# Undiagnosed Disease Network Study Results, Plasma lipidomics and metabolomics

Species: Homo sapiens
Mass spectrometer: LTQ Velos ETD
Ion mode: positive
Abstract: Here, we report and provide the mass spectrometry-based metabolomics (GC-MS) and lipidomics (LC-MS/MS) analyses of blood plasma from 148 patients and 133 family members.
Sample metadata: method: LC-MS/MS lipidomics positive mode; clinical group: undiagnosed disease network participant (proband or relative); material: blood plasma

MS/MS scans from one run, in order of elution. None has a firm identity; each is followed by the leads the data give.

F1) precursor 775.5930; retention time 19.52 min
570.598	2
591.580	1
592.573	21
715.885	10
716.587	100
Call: Tentative composition C42H84N2O8P+. A better scan would help confirm this.

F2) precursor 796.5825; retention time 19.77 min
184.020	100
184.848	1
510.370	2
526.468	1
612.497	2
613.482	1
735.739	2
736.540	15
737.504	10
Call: Tentative composition C45H83NO8P+. A better scan would help confirm this.

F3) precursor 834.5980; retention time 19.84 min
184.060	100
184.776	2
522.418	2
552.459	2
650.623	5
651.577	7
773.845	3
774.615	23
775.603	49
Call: Likely formula C48H84NO8P ([M+H]+, ion C48H85NO8P+). A better scan would help confirm this.

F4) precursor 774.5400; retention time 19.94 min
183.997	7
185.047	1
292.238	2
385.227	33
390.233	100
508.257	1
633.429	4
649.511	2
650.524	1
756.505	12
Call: Tentative composition C45H77NO7P+. Class: Glycerophospholipids. A better scan would help confirm this.

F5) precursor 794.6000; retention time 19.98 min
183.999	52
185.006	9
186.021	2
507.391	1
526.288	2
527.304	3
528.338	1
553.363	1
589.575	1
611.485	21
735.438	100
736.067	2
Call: Tentative composition C46H85NO7P+. A better scan would help confirm this. Some main peaks are unassigned, so the spectrum may be mixed.

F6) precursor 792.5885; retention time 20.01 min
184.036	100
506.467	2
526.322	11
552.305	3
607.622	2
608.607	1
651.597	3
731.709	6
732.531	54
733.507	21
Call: Main product ions: 732.531 C43H75NO6P+, 184.036 C4H11NO5P+. Tentative composition C46H83NO7P+.

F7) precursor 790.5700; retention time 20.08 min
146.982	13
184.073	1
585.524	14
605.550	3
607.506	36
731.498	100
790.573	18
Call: Likely formula C44H82NO7P ([M+Na]+, ion C44H82NNaO7P+). Class: Glycerophospholipids.

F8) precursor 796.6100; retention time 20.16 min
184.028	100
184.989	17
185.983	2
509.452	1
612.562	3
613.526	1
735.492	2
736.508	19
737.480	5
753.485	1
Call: Tentative composition C46H85NO7P+. The selected precursor is its M+2 isotope peak.

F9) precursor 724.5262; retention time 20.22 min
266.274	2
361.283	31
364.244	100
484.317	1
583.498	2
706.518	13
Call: Tentative composition C41H75NO7P+. A better scan would help confirm this.

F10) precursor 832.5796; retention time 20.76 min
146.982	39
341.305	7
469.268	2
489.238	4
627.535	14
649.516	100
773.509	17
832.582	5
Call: Assigned ions: 773.509 C43H75NaO8P+, 146.982 C2H5NaO4P+. A weak lead: PC 38:4, C46H84NO8P, [M+Na]+.

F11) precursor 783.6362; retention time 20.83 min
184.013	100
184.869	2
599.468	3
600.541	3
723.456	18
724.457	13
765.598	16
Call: Probably SM 40:3;O2, C45H87N2O6P, as [M+H]+. A better scan would help confirm this.

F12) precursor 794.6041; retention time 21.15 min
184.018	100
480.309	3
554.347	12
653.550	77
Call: Tentative composition C46H85NO7P+. A better scan would help confirm this.

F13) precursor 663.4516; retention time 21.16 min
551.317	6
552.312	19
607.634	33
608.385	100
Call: Composition C42H64O4P+; not identified further. A better scan would help confirm this. Some main peaks are unassigned, so the spectrum may be mixed.

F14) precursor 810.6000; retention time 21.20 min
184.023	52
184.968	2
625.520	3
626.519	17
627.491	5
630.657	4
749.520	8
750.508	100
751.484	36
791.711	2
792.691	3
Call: Tentative composition C46H85NO8P+. Some main peaks are unassigned, so the spectrum may be mixed.

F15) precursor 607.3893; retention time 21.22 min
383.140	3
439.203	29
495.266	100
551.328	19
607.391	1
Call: Assigned ions: 551.328 C34H48O4P+, 495.266 C30H40O4P+, 439.203 C26H32O4P+. Likely formula C38H55O4P ([M+H]+, ion C38H56O4P+). Class: Organic phosphoric acids and derivatives.
Chance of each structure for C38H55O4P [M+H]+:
  CC(C)(C)c1ccc(OP(=O)(Oc2ccc(C(C)(C)C)cc2C(C)(C)C)Oc2ccc(C(C)(C)C)cc2C(C)(C)C)cc1 (in silico) 0.16
  (2-tert-butylphenyl) bis(2,4-ditert-butylphenyl) phosphate, CC(C)(C)c1ccc(OP(=O)(Oc2ccccc2C(C)(C)C)Oc2ccc(C(C)(C)C)cc2C(C)(C)C)c(C(C)(C)C)c1 0.04
  something else 0.80
